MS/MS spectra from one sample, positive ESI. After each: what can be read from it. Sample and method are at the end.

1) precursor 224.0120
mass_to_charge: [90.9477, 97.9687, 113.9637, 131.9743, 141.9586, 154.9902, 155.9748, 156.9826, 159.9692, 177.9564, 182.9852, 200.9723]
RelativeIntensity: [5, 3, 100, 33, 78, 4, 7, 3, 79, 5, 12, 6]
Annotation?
Likely inorganic or metal-containing ion. Eluted at 495 s.

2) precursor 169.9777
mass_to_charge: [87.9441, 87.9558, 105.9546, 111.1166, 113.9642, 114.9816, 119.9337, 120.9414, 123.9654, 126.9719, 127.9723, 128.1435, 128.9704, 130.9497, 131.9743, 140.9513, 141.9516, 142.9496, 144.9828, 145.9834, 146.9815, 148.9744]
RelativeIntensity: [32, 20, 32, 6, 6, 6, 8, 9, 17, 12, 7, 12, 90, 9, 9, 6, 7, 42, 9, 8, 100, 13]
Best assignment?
Likely inorganic or metal-containing ion. Eluted at 495 s.

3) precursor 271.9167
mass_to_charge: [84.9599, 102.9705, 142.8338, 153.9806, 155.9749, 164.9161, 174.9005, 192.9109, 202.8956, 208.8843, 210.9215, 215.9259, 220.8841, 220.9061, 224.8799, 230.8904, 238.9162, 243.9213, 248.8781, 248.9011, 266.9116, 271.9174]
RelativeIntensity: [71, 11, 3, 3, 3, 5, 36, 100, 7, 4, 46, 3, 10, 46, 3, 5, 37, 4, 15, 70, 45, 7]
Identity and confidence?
Likely inorganic or metal-containing ion. Eluted at 496 s.

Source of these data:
Mass spectrometer: Q Exactive
Run details: run type: blank
Dataset: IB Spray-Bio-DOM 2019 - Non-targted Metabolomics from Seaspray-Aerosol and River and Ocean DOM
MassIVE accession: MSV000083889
